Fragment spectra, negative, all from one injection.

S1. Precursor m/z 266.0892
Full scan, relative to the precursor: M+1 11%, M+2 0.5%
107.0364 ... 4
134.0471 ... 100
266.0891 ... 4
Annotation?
Likely Adenosine, Nc1ncnc2c1ncn2C1OC(CO)C(O)C1O (C10H13N5O4, [M-H]-). Estimated probability 0.78. tR 4.1 min. Collision energy 40.
Peaks:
134.0471: C5H4N5- deprotonated adenine
266.0891: C10H12N5O4- (precursor)
Candidates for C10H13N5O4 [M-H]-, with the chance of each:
Adenosine, Nc1ncnc2c1ncn2C1OC(CO)C(O)C1O, p=0.78
other, p=0.22

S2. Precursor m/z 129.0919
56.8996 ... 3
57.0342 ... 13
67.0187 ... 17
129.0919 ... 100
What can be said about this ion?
Likely formula C7H14O2 ([M-H]-, ion C7H13O2-). Estimated probability 0.79. The spectrum may be mixed. tR 4.1 min. Collision energy 40.
Peaks:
57.0342: C3H5O-
67.0187: C4H3O-
129.0919: C7H13O2- (precursor)

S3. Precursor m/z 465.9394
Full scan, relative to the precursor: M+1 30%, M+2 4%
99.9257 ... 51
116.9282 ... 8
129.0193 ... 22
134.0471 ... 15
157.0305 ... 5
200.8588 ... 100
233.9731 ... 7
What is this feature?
Reads as inorganic or metal-containing ion. Estimated probability 0.80. tR 4.1 min. Collision energy 40.

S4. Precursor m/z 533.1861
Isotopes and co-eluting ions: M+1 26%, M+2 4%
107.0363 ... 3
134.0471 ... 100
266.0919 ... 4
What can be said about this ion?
Likely Adenosine, Nc1ncnc2c1ncn2C1OC(CO)C(O)C1O or a close isomer (C10H13N5O4, [2M-H]-). This ion alone may not settle the call. Estimated probability 0.74. tR 4.2 min. Collision energy 40.
Peaks:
134.0471: C5H4N5-

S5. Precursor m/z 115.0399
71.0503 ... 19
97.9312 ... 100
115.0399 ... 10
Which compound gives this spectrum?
Likely formula C5H8O3 ([M-H]-, ion C5H7O3-). The spectrum may be mixed. tR 4.2 min. Collision energy 40.

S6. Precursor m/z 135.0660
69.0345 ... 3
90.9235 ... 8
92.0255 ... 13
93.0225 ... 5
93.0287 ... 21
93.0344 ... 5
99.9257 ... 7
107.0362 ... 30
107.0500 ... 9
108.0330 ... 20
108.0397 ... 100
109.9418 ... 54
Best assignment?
Ion formula C5H11O4-; adduct and structure open. A better scan would help confirm this. The spectrum may be mixed. tR 4.2 min. Collision energy 40.

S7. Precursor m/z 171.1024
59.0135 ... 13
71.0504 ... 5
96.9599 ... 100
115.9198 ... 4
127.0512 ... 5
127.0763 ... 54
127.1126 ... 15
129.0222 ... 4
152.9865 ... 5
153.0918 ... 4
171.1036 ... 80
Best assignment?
Ion formula probably C9H15O3-. The spectrum may be mixed. tR 4.2 min. Collision energy 40.

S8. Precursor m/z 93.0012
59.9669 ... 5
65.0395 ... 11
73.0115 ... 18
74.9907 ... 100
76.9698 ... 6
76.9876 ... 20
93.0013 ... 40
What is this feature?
Ion formula probably C2H5O2S-. This ion alone may not settle the call. Estimated probability 0.78. The spectrum may be mixed. tR 4.2 min. Collision energy 40.
Peaks:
74.9907: C2H3OS-
76.9698: CHO2S-
93.0013: C2H5O2S- (precursor)

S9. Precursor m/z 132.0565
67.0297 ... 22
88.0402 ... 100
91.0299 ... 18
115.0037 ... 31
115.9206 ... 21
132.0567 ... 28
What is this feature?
Ion formula C7H6N3-; adduct and structure open. A better scan would help confirm this. Some main peaks are unassigned, so the spectrum may be mixed. tR 4.2 min. Collision energy 40.

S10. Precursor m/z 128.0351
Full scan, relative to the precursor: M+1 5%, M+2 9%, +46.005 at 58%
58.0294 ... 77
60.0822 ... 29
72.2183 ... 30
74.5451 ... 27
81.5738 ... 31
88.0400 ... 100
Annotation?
Ion formula C5H6NO3-; adduct and structure open. Estimated probability 0.95. tR 4.2 min. Collision energy 40.
Peaks:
58.0294: C2H4NO-

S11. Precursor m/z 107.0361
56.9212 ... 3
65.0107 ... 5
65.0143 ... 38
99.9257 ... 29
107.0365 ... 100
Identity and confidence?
Likely formula C4H4N4 ([M-H]-, ion C4H3N4-). Estimated probability 0.85. tR 4.2 min. Collision energy 40.
Peaks:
65.0143: C3HN2-
107.0365: C4H3N4- (precursor)

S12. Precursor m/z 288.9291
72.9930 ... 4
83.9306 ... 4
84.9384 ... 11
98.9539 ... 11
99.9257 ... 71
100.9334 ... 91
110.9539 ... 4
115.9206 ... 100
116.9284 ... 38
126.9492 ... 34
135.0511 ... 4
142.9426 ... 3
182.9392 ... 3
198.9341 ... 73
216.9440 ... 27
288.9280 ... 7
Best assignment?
Reads as inorganic or metal-containing ion. Estimated probability 0.80. tR 4.2 min. Collision energy 40.

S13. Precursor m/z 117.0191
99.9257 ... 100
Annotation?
Ion formula C4H5O4-; adduct and structure open. The spectrum may be mixed. tR 4.2 min. Collision energy 40.

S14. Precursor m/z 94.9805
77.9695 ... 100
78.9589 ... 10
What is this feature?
Reads as inorganic or metal-containing ion. A better scan would help confirm this. Estimated probability 0.78. tR 4.2 min. Collision energy 40.

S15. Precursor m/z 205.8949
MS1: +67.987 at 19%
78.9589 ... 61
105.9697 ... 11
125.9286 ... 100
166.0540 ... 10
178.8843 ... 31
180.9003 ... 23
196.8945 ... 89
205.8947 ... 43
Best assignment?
Reads as inorganic or metal-containing ion. Estimated probability 0.80. tR 4.2 min. Collision energy 40.

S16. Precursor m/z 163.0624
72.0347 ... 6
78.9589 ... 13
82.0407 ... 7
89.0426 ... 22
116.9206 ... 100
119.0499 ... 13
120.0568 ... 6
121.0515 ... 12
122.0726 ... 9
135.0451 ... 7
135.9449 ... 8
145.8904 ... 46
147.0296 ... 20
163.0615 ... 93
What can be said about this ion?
Fragments with one fitting formula: 147.0296 C5H7O5-, 121.0515 C5H5N4-, 120.0568 C6H6N3-, 82.0407 C3H4N3-. The spectrum may be mixed. tR 4.2 min. Collision energy 40.

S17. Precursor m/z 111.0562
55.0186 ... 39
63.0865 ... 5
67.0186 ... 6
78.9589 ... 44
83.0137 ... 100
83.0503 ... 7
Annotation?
Fragments with one fitting formula: 83.0503 C5H7O-, 67.0186 C4H3O-, 55.0186 C3H3O-. The spectrum may be mixed. tR 4.2 min. Collision energy 40.

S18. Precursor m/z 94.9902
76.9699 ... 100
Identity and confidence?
Ion formula probably CH4O3P-. Some main peaks are unassigned, so the spectrum may be mixed. The spectrum may be mixed. tR 4.3 min. Collision energy 40.

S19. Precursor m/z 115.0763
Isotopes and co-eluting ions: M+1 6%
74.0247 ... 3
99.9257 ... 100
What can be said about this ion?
Ion formula probably C6H11O2-. Some main peaks are unassigned, so the spectrum may be mixed. tR 4.3 min. Collision energy 40.

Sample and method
MS platform: Thermo Q Exactive HF-X Orbitrap
Run details: run type: pooled QC; method: data-dependent MS/MS, negative mode; chromatography: HILIC; SeQuant ZIC- pHILIC (150 x 2.1mm,5um); material: Brain
Data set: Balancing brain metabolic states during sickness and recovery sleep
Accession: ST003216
